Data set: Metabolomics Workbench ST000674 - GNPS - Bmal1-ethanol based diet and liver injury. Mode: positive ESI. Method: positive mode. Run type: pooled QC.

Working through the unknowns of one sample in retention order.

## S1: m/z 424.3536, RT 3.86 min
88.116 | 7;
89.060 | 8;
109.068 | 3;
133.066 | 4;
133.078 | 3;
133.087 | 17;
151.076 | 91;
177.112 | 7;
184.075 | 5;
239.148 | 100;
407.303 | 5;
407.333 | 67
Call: Low-mass fragments fit 133.087 C6H13O3+, 89.060 C4H9O2+. Commonly read as 133.087 (polyethylene glycol unit), though other structures fit.

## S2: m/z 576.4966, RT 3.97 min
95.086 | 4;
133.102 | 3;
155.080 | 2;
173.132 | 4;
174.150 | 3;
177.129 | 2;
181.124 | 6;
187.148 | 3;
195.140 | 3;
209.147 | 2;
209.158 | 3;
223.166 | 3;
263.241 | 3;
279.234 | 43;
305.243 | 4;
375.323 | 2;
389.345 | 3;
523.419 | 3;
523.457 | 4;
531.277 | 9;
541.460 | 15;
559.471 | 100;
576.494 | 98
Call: Mass differences fit NH3 to 559.471, H2O + NH3 to 541.460.

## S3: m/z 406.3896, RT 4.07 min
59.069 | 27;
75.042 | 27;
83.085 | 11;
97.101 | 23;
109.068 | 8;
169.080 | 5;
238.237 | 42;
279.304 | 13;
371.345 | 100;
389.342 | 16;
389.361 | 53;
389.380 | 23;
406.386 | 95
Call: Low-mass fragments fit 97.101 C7H13+, 83.085 C6H11+.

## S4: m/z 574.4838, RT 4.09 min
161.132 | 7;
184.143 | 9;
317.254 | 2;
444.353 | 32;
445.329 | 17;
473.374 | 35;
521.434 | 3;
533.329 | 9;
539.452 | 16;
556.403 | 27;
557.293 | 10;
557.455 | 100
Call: Best ion formula, uncertain: C36H64NO4+. Estimated probability 0.66.
Fragment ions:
- m/z 161.132 C12H17+
- m/z 445.329 C28H45O4+
- m/z 557.455 C36H61O4+ (NH3 lost)

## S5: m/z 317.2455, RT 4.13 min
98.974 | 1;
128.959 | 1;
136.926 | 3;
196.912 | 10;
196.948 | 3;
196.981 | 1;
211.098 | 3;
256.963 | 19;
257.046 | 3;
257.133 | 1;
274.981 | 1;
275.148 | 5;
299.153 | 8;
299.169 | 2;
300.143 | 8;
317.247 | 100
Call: Ion formula C19H34NaO2+; adduct and structure open. This ion alone may not settle the call.

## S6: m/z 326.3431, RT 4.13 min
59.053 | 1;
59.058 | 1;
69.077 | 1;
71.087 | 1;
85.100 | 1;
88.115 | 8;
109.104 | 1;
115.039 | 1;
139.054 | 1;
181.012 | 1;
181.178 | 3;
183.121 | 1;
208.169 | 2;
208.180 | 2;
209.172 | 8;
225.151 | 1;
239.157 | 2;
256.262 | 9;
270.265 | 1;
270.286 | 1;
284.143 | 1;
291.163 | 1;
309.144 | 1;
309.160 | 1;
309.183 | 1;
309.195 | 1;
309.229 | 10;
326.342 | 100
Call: Low-mass fragments fit 115.039 C5H7O3+, 85.100 C6H13+.

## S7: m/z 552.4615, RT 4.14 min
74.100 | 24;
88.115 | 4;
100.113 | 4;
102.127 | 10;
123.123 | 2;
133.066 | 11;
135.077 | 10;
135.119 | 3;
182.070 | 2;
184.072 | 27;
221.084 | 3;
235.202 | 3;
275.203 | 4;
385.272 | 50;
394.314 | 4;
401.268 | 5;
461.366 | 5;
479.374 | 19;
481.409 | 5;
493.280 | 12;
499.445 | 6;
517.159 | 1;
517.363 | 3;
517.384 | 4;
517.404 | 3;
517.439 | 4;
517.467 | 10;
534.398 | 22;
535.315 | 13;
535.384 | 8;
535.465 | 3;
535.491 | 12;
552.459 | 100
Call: Low-mass fragments fit 102.127 C6H16N+, 100.113 C6H14N+.

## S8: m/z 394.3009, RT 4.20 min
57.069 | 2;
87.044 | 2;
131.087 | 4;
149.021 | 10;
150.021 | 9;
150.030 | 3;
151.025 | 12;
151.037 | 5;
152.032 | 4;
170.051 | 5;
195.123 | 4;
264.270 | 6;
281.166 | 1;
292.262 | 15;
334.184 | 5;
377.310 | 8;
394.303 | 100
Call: Low-mass fragments fit 87.044 C4H7O2+, 57.069 C4H9+.

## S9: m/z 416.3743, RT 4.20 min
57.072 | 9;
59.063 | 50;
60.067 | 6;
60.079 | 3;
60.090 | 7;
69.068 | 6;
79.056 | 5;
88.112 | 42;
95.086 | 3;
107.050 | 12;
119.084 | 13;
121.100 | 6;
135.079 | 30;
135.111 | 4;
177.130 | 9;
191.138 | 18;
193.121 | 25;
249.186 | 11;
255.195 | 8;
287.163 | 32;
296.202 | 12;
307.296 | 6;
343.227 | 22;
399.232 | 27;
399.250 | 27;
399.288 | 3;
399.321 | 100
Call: Low-mass fragments fit 107.050 C7H7O+, 88.112 C5H14N+.

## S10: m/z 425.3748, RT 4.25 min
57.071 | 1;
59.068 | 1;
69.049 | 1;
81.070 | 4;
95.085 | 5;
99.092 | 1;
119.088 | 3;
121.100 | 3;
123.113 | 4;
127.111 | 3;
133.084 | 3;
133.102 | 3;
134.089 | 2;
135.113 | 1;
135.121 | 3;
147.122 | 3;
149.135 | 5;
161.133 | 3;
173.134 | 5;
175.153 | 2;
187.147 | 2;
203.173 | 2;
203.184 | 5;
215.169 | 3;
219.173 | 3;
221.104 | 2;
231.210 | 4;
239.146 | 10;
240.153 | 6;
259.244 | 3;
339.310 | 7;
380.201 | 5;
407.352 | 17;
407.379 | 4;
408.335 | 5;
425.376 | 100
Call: Low-mass fragments fit 161.133 C12H17+, 133.102 C10H13+, 99.092 C5H11N2+, 81.070 C6H9+, 57.071 C4H9+.

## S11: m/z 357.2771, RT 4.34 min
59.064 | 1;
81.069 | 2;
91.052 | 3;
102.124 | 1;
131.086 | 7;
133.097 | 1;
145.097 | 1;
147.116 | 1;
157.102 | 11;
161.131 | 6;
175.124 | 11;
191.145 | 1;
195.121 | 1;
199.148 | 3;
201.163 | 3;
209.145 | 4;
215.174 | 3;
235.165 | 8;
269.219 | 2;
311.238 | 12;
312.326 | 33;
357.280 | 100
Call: Low-mass fragments fit 157.102 C12H13+, 131.086 C10H11+.

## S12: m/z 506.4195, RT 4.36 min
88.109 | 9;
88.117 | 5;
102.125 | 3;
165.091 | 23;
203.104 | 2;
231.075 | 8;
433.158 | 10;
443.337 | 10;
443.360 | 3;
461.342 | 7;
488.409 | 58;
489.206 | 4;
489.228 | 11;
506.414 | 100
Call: Mass differences fit H2O to 488.409. Formula candidates: C31H56NO4+, score 0.84. Top candidate: [M+H]+ of C31H55NO4. Assuming C31H56NO4+: fragment formulas: 488.409 C31H54NO3+, 165.091 C10H13O2+.

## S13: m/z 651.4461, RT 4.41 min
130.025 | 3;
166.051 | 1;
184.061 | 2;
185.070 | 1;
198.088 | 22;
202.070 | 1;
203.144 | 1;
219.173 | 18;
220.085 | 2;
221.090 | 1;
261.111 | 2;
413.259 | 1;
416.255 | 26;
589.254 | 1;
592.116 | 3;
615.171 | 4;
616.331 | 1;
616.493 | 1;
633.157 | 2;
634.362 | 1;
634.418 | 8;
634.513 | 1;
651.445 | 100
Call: Mass differences fit NH3 to 634.418. Formula candidates: C36H60N4NaO5+, score 0.20; C38H59N4O5+, score 0.12.

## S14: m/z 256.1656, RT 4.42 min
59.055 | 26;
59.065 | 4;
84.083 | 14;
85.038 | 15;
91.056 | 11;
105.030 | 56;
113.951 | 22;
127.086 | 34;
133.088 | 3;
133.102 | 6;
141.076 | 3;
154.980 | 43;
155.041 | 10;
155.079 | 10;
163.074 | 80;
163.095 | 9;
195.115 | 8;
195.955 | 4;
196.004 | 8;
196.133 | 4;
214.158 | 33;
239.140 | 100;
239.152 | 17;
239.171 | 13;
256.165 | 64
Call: Mass differences fit NH3 to 239.140. Formula candidates: C12H22N3O3+, score 0.54. Top candidate: [M+H]+ of C12H21N3O3. Assuming C12H22N3O3+: fragment formulas: 239.140 C12H19N2O3+, 133.102 C10H13+, 105.030 C2H5N2O3+.

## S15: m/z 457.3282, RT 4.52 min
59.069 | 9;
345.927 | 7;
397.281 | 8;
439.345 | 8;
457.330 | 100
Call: Best ion formula, uncertain: C27H46NaO4+. This ion alone may not settle the call.

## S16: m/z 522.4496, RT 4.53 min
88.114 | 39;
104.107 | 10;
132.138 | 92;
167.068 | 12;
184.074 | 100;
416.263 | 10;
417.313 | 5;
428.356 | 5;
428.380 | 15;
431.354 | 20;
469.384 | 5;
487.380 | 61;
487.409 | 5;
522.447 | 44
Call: Low-mass fragments fit 132.138 C7H18NO+, 104.107 C5H14NO+.
